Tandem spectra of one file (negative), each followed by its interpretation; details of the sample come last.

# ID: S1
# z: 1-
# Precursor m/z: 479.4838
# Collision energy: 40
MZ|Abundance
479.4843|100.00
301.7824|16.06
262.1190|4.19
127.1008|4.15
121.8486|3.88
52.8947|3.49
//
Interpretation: Ion formula probably C32H63O2-. RT = 8.6 min

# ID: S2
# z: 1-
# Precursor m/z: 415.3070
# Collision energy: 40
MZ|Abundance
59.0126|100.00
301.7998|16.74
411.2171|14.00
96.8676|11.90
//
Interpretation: Ion formula probably C23H43O6-. A better scan would help confirm this. RT = 8.5 min

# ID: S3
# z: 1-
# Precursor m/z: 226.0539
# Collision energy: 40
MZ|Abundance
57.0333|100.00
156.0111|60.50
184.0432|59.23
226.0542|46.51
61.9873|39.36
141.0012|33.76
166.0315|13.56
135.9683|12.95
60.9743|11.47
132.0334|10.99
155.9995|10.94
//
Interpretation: Ion formula probably C10H12NO3S-. This spectrum alone may not be enough to confirm it. RT = 8.5 min

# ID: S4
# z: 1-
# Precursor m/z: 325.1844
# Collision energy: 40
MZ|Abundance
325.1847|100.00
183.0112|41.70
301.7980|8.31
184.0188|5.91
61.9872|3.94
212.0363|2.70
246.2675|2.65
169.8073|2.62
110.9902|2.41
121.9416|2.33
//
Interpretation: Tentatively Dodecylbenzenesulfonic acid, CCCCCCCCCCCCc1ccc(S(=O)(=O)O)cc1 or a related isomer (C18H30O3S, [M-H]-). A better scan would help confirm this. RT = 8.6 min.
Peak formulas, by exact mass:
  110.9902: C5H3OS-
  183.0112: C8H7O3S-
  325.1847: precursor
Possible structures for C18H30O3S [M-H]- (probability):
  Dodecylbenzenesulfonic acid, CCCCCCCCCCCCc1ccc(S(=O)(=O)O)cc1 52%
  4-dodecan-3-ylbenzenesulfonic acid, CCCCCCCCCC(CC)c1ccc(S(=O)(=O)O)cc1 9%
  2-dodecylbenzenesulfonic acid, CCCCCCCCCCCCc1ccccc1S(=O)(=O)O 4%
  none of these 35%

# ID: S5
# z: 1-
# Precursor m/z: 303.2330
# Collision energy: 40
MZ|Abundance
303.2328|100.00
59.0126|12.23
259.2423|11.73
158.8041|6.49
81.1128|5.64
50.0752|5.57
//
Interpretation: C20H31O2-; most likely C20H32O2 as [M-H]-. No structure assigned. RT = 8.6 min

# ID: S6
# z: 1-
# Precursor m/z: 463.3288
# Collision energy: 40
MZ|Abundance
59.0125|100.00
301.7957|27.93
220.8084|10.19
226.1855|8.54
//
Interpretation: Ion formula probably C24H47O8-. A better scan would help confirm this. RT = 8.6 min

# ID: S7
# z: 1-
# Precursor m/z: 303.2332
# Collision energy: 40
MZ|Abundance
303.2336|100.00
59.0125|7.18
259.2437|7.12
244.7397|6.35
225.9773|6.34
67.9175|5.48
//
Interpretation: C20H31O2-; most likely C20H32O2 as [M-H]-. No structure assigned. RT = 8.5 min

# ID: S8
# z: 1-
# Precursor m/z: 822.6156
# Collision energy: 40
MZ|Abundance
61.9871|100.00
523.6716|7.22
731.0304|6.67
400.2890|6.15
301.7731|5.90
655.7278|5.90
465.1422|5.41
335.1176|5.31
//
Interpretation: Ion formula probably C45H90ClNO7P-. Another ion of the same compound would help confirm this. RT = 8.5 min

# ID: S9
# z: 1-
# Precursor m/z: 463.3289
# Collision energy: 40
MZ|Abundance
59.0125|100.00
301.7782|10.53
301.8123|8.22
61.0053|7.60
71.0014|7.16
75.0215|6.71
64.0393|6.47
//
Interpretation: Ion formula probably C24H47O8-. A better scan would help confirm this. RT = 8.6 min

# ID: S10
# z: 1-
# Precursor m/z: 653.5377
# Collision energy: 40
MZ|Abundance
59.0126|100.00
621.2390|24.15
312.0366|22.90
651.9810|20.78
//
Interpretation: Likely inorganic or metal-containing ion. A better scan would help confirm this. RT = 8.6 min

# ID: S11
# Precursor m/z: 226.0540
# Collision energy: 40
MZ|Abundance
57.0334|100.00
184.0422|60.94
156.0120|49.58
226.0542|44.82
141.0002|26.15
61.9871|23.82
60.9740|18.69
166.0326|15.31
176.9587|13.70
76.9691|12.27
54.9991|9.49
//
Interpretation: Ion formula probably C10H12NO3S-. This spectrum alone may not be enough to confirm it. RT = 8.6 min

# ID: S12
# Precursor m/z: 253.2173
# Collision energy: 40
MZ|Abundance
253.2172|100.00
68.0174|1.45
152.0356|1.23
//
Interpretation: The ion is C16H29O2-. A better scan would help confirm this. RT = 8.5 min

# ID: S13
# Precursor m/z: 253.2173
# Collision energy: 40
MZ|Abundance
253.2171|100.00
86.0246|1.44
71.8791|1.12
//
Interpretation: Ion formula probably C16H29O2-. A better scan would help confirm this. RT = 8.6 min

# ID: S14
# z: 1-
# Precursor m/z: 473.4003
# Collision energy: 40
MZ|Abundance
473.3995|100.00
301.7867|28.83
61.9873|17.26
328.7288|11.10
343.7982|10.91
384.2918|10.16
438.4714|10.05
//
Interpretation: Ion formula probably C31H53O3-. A better scan would help confirm this. RT = 8.5 min

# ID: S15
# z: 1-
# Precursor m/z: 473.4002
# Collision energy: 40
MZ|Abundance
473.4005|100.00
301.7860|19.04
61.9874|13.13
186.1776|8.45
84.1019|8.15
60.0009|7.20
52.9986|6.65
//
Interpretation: Ion formula probably C31H53O3-. A better scan would help confirm this. RT = 8.6 min

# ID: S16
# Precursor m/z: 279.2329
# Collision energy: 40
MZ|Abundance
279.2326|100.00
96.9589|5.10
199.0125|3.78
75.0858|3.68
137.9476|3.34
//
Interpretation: Ion formula probably C18H31O2-. A better scan would help confirm this. RT = 8.5 min

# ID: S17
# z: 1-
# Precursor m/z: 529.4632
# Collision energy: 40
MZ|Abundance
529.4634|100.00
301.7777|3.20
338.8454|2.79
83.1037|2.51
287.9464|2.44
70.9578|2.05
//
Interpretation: Ion formula probably C35H61O3-. A better scan would help confirm this. RT = 8.6 min

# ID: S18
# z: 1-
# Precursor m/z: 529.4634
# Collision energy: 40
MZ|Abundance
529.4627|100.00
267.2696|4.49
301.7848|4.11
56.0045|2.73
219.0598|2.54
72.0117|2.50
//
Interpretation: Ion formula probably C35H61O3-. A better scan would help confirm this. RT = 8.6 min

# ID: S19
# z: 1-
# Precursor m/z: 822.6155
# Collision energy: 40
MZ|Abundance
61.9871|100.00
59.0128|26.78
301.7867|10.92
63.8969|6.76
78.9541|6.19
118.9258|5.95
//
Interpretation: Ion formula probably C45H90ClNO7P-. Another ion of the same compound would help confirm this. RT = 8.6 min

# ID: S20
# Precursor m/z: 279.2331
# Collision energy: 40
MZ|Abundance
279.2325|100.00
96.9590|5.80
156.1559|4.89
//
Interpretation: Ion formula probably C18H31O2-. A better scan would help confirm this. RT = 8.6 min

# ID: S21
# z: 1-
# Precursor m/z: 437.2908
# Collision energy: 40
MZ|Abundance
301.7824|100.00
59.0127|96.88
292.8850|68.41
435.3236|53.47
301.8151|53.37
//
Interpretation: Ion formula probably C25H41O6-. A better scan would help confirm this. Much of the strong signal is not assigned to this ion. RT = 8.6 min

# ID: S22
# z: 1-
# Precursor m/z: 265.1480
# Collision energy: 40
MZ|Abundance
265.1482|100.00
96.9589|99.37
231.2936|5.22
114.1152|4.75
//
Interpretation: Ion formula probably C12H25O4S-. A better scan would help confirm this. RT = 8.6 min

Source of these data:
Mass spectrometer: Thermo Q Exactive HF hybrid Orbitrap
Run type: blank
Project: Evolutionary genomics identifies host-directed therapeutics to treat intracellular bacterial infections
